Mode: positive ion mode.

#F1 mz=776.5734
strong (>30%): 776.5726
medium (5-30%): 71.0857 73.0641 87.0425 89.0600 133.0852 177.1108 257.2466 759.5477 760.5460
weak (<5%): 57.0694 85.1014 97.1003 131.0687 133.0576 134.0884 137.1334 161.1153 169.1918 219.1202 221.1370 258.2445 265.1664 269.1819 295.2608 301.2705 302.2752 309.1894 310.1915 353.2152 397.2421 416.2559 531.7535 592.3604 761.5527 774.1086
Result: Neutral losses: NH3 to 759.5477. Fragments: 759.5477 C38H79O14+, 89.0600 C4H9O2+, 73.0641 C4H9O+, 71.0857 C5H11+. [M+NH4]+ of C38H78O14; probably CCCCCCCCCCCCOCCOCCOCCOCCOCCOCCOCCOCCOCCOCCOCCOCCOCCO or a near isomer. (p = 0.71). Retention time: 8.3 min.
Structure candidates for C38H78O14 [M+NH4]+, most likely first: 0.71 CCCCCCCCCCCCOCCOCCOCCOCCOCCOCCOCCOCCOCCOCCOCCOCCOCCO; 0.29 none of these

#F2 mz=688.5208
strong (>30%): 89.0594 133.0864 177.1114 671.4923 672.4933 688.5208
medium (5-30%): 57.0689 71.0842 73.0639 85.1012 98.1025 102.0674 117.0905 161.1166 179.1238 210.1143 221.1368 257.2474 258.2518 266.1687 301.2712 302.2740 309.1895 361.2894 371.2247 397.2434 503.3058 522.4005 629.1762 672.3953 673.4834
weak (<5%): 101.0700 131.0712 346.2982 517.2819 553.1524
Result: Neutral losses: NH3 to 671.4923. Main product ions: 671.4923 C34H71O12+, 89.0594 C4H9O2+. [M+NH4]+ of C34H70O12; a weak lead is CCCCCCCCCCCCOCCOCCOCCOCCOCCOCCOCCOCCOCCOCCOCCO or something close to it. Likely class: Organooxygen compounds. (p = 0.51). Retention time: 9.8 min.
Structure candidates for C34H70O12 [M+NH4]+, most likely first: 0.28 CCCCCCCCCCCCOCCOCCOCCOCCOCCOCCOCCOCCOCCOCCOCCO; 0.72 none of these

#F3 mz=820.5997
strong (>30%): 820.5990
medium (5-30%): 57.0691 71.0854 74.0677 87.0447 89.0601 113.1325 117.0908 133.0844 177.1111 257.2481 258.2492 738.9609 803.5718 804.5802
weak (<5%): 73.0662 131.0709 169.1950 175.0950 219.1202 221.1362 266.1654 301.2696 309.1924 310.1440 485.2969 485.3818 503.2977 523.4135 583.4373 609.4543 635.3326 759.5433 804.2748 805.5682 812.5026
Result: Neutral losses: NH3 to 803.5718. Peaks explained: 803.5718 C40H83O15+, 117.0908 C6H13O2+, 113.1325 C8H17+, 89.0601 C4H9O2+, 87.0447 C4H7O2+, 71.0854 C5H11+. [M+NH4]+ of C40H82O15; a weak lead is CCCCCCCCCCCCOCCOCCOCCOCCOCCOCCOCCOCCOCCOCCOCCOCCOCCOCCO or something close to it. (p = 0.51). Retention time: 10.1 min.
Structure candidates for C40H82O15 [M+NH4]+, most likely first: 0.13 CCCCCCCCCCCCOCCOCCOCCOCCOCCOCCOCCOCCOCCOCCOCCOCCOCCOCCO; 0.87 none of these

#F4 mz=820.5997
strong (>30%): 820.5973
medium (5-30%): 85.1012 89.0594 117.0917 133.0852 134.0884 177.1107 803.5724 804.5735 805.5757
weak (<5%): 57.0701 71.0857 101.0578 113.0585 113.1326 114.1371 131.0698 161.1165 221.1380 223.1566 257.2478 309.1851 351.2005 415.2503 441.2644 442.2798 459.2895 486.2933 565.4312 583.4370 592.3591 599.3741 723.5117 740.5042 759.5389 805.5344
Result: Neutral losses: NH3 to 803.5724. Fragment formulas: 803.5724 C40H83O15+, 89.0594 C4H9O2+, 85.1012 C6H13+. [M+NH4]+ of C40H82O15; a weak lead is CCCCCCCCCCCCOCCOCCOCCOCCOCCOCCOCCOCCOCCOCCOCCOCCOCCOCCO or something close to it. (p = 0.51). Retention time: 8.4 min.
Structure candidates for C40H82O15 [M+NH4]+, most likely first: 0.13 CCCCCCCCCCCCOCCOCCOCCOCCOCCOCCOCCOCCOCCOCCOCCOCCOCCOCCO; 0.87 none of these

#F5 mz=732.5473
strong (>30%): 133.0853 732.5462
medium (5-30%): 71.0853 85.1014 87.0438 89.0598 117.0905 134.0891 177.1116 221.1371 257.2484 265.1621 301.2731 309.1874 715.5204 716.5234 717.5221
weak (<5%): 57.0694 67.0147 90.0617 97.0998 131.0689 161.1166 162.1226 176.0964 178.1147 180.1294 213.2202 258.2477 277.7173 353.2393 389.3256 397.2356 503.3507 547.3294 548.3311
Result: Neutral losses: NH3 to 715.5204. Peaks explained: 715.5204 C36H75O13+, 117.0905 C6H13O2+, 89.0598 C4H9O2+, 71.0853 C5H11+. [M+NH4]+ of C36H74O13; a weak lead is CCCCCCCCCCCCOCCOCCOCCOCCOCCOCCOCCOCCOCCOCCOCCOCCO or something close to it. (p = 0.52). Retention time: 7.4 min.
Structure candidates for C36H74O13 [M+NH4]+, most likely first: 0.24 CCCCCCCCCCCCOCCOCCOCCOCCOCCOCCOCCOCCOCCOCCOCCOCCO; 0.76 none of these

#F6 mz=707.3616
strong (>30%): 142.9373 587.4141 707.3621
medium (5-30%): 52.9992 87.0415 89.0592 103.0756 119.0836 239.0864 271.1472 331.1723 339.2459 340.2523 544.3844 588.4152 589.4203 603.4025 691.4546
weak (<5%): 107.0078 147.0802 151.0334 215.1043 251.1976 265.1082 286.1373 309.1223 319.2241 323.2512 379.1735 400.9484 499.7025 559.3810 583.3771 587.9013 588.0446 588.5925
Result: Fragments with one fitting formula: 103.0756 C5H11O2+, 89.0592 C4H9O2+. Commonly read as 89.0592 (polyethylene glycol unit), though other structures fit. No confident formula. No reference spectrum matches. Retention time: 10.3 min.

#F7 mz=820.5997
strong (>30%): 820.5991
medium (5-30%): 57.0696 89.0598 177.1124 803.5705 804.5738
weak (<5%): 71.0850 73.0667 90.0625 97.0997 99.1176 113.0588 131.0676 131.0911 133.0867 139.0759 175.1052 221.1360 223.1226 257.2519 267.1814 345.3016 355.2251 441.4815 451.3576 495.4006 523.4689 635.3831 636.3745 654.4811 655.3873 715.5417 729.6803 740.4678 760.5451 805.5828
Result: Neutral losses: NH3 to 803.5705. Fragments: 803.5705 C40H83O15+, 89.0598 C4H9O2+, 57.0696 C4H9+. Ion formula probably C40H86NO15+. (p = 0.74). Retention time: 9.1 min.

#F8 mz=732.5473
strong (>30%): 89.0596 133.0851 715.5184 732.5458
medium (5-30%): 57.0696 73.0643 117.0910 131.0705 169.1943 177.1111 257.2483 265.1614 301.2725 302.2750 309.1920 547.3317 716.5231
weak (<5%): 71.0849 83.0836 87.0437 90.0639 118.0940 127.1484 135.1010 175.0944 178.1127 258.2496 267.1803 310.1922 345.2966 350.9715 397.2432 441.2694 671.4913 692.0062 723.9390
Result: Neutral losses: NH3 to 715.5184. Peaks explained: 715.5184 C36H75O13+, 89.0596 C4H9O2+, 73.0643 C4H9O+. [M+NH4]+ of C36H74O13; a weak lead is CCCCCCCCCCCCOCCOCCOCCOCCOCCOCCOCCOCCOCCOCCOCCOCCO or something close to it. Likely class: Organooxygen compounds. (p = 0.51). Retention time: 7.8 min.
Structure candidates for C36H74O13 [M+NH4]+, most likely first: 0.24 CCCCCCCCCCCCOCCOCCOCCOCCOCCOCCOCCOCCOCCOCCOCCOCCO; 0.76 none of these

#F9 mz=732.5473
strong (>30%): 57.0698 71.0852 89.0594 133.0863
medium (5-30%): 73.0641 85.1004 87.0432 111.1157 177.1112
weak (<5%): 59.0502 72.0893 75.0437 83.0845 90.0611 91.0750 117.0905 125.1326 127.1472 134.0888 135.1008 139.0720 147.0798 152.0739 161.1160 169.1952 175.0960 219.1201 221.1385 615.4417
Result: Assigned ions: 89.0594 C4H9O2+, 85.1004 C6H13+, 71.0852 C5H11+, 57.0698 C4H9+. Likely formula C36H74O13 ([M+NH4]+, ion C36H78NO13+). Likely class: Organooxygen compounds. (p = 0.90). Retention time: 9.6 min.
Structure candidates for C36H74O13 [M+NH4]+, most likely first: 0.30 CCCCCCCCCCCCOCCOCCOCCOCCOCCOCCOCCOCCOCCOCCOCCOCCO; 0.70 none of these

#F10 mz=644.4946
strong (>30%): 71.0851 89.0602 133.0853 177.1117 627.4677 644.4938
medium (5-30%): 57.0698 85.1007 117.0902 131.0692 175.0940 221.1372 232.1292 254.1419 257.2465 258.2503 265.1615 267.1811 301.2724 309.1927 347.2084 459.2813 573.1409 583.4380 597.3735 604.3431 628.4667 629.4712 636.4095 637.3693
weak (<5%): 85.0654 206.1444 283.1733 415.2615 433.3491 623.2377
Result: Neutral losses: NH3 to 627.4677. [M+NH4]+ of C32H66O11; a weak lead is CCCCCCCCCCCCOCCOCCOCCOCCOCCOCCOCCOCCOCCOCCO or something close to it. This scan alone may not settle the call. (p = 0.62). Retention time: 7.9 min.
Structure candidates for C32H66O11 [M+NH4]+, most likely first: 0.62 CCCCCCCCCCCCOCCOCCOCCOCCOCCOCCOCCOCCOCCOCCO; 0.38 none of these

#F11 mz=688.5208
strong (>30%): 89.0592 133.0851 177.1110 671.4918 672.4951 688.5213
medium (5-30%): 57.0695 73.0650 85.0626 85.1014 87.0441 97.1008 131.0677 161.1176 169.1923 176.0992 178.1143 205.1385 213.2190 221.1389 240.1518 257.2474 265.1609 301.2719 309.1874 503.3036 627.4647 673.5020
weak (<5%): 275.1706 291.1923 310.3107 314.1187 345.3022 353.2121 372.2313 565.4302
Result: Neutral losses: NH3 to 671.4918. Assigned ions: 671.4918 C34H71O12+, 89.0592 C4H9O2+. [M+NH4]+ of C34H70O12; a weak lead is CCCCCCCCCCCCOCCOCCOCCOCCOCCOCCOCCOCCOCCOCCOCCO or something close to it. (p = 0.51). Retention time: 9.1 min.
Structure candidates for C34H70O12 [M+NH4]+, most likely first: 0.28 CCCCCCCCCCCCOCCOCCOCCOCCOCCOCCOCCOCCOCCOCCOCCO; 0.72 none of these

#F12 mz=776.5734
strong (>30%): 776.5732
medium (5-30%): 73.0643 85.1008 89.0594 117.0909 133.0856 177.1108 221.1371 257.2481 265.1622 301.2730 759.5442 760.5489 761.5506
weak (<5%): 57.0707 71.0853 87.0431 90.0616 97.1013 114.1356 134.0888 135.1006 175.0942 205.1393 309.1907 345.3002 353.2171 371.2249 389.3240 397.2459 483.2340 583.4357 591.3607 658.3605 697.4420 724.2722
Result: Neutral losses: NH3 to 759.5442. Peaks explained: 759.5442 C38H79O14+, 117.0909 C6H13O2+, 89.0594 C4H9O2+, 85.1008 C6H13+, 73.0643 C4H9O+, 71.0853 C5H11+. [M+NH4]+ of C38H78O14; a weak lead is CCCCCCCCCCCCOCCOCCOCCOCCOCCOCCOCCOCCOCCOCCOCCOCCOCCO or something close to it. (p = 0.51). Retention time: 7.1 min.
Structure candidates for C38H78O14 [M+NH4]+, most likely first: 0.24 CCCCCCCCCCCCOCCOCCOCCOCCOCCOCCOCCOCCOCCOCCOCCOCCOCCO; 0.76 none of these

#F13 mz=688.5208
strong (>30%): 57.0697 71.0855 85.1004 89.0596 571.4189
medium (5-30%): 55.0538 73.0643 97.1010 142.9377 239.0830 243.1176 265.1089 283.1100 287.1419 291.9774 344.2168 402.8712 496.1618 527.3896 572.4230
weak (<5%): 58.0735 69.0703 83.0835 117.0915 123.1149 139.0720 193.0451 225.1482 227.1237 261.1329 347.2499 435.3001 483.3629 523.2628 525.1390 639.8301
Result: Fragments: 571.4189 C32H59O8+, 89.0596 C4H9O2+, 57.0697 C4H9+. [M+NH4]+ of C34H70O12; a weak lead is CCCCCCCCCCCCOCCOCCOCCOCCOCCOCCOCCOCCOCCOCCOCCO or something close to it. (p = 0.52). Retention time: 7.0 min.
Structure candidates for C34H70O12 [M+NH4]+, most likely first: 0.24 CCCCCCCCCCCCOCCOCCOCCOCCOCCOCCOCCOCCOCCOCCOCCO; 0.76 none of these

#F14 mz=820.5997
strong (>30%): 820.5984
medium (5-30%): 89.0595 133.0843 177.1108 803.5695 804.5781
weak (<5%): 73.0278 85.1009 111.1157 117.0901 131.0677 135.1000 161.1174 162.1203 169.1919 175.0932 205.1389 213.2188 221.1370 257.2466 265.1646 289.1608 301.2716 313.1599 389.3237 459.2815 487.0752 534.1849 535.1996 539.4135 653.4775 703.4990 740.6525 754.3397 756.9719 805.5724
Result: Neutral losses: NH3 to 803.5695. Likely formula C40H82O15 ([M+NH4]+, ion C40H86NO15+). This scan alone may not settle the call. (p = 0.82). Retention time: 7.8 min.
Structure candidates for C40H82O15 [M+NH4]+, most likely first: 0.30 CCCCCCCCCCCCOCCOCCOCCOCCOCCOCCOCCOCCOCCOCCOCCOCCOCCOCCO; 0.70 none of these

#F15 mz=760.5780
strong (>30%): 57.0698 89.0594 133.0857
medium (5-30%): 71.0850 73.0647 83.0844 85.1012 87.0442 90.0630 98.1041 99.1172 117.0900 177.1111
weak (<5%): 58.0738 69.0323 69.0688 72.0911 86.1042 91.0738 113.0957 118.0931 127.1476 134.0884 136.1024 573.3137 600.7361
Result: Fragment formulas: 89.0594 C4H9O2+, 87.0442 C4H7O2+, 85.1012 C6H13+, 73.0647 C4H9O+, 71.0850 C5H11+, 57.0698 C4H9+. [M+NH4]+ of C38H78O13; a weak lead is CCCCCCCCCCCCCCOCCOCCOCCOCCOCCOCCOCCOCCOCCOCCOCCOCCO or something close to it. Likely class: Organooxygen compounds. (p = 0.52). Retention time: 7.7 min.
Structure candidates for C38H78O13 [M+NH4]+, most likely first: 0.32 CCCCCCCCCCCCCCOCCOCCOCCOCCOCCOCCOCCOCCOCCOCCOCCOCCO; 0.68 none of these

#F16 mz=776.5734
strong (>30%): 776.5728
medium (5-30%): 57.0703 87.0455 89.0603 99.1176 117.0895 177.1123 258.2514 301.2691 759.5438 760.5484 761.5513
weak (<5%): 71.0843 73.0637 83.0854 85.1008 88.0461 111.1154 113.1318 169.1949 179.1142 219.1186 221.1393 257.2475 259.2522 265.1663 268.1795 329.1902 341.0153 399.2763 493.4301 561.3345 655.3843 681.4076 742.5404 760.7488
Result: Neutral losses: NH3 to 759.5438. Peaks explained: 759.5438 C38H79O14+, 89.0603 C4H9O2+, 57.0703 C4H9+. Likely formula C38H78O14 ([M+NH4]+, ion C38H82NO14+). (p = 0.74). Retention time: 9.6 min.
Structure candidates for C38H78O14 [M+NH4]+, most likely first: 0.38 CCCCCCCCCCCCOCCOCCOCCOCCOCCOCCOCCOCCOCCOCCOCCOCCOCCO; 0.62 none of these

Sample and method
MS platform: 6545 Q-TOF LC/MS
Sample: run type: blank; method: Agilent 6545 Q-TOF LC/MS
Title: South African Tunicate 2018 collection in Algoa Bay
